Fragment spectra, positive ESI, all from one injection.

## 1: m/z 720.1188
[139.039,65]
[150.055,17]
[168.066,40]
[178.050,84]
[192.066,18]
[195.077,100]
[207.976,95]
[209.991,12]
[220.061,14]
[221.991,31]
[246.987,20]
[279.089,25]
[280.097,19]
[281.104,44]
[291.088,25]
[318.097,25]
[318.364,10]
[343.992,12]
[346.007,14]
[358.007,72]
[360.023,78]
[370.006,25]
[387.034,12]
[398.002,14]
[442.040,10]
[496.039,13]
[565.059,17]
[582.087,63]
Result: Small ions: 168.066 C8H10NO3+, 139.039 C7H7O3+. No formula scored well. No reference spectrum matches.

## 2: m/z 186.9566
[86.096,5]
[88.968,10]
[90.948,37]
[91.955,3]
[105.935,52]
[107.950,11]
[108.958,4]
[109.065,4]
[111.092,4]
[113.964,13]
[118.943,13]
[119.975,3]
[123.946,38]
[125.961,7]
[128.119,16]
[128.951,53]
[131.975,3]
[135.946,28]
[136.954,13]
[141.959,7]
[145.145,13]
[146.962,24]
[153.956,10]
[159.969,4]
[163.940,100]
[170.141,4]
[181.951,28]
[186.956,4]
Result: Likely inorganic or metal-containing ion.

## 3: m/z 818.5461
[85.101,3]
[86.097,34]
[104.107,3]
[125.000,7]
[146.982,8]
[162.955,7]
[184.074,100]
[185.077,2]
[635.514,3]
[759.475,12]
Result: Neutral losses: C3H9N to 759.475. Small ions: 86.097 C5H12N+. No formula scored well. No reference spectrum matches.

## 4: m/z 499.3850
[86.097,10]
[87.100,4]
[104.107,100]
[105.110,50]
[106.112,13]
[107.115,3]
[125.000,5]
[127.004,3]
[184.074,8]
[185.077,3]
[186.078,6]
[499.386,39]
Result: Small ions: 104.107 C5H14NO+, 86.097 C5H12N+. No formula scored well. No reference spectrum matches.

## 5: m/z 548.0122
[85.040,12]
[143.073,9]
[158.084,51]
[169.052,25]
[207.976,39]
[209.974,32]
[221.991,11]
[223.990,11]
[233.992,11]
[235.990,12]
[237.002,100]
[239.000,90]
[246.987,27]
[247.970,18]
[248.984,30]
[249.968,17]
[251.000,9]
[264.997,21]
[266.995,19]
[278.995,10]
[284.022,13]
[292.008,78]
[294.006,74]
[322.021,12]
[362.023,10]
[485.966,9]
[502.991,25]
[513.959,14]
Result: Neutral losses: CH3NO to 502.991. Small ions: 85.040 C3H5N2O+. Formula candidates: C21H11N5NaO10S+ (score 0.14, explains 97%). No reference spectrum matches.

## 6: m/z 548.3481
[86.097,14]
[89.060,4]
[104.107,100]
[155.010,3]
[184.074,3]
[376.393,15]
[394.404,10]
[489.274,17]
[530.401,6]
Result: A weak lead: PC O-18:0, C26H56NO6P, [M+K]+. This ion alone may not settle the call.
Assigned peaks: m/z 489.274 C23H47KO6P+ | m/z 104.107 C5H14NO+ | m/z 86.097 C5H12N+

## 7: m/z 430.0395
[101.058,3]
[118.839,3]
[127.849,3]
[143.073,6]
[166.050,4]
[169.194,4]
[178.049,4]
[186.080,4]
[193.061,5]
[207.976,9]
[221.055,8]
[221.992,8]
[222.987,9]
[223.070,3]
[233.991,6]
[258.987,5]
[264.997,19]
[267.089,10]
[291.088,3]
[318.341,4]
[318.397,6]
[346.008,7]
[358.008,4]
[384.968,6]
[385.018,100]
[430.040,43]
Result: Neutral losses: CH3NO to 385.018. No formula scored well. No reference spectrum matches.

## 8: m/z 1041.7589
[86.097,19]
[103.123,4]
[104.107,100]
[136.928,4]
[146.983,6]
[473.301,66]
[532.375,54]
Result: Probably LPC O-18:0, C26H56NO6P, as [2M+Na]+. This ion alone may not settle the call.
Assigned peaks: m/z 104.107 C5H14NO+ | m/z 103.123 C5H15N2+ | m/z 86.097 C5H12N+

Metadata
Mass spectrometer: Q Exactive
Preparation in this study: Sponge extracts analyzed on a Q Exactive in positive ESI mode, with or without post-column metal infusion.
Method: positive mode, Fe/Cu/Zn infusion
Material: sponge extract
Data set: 06102022 QE pos-mode
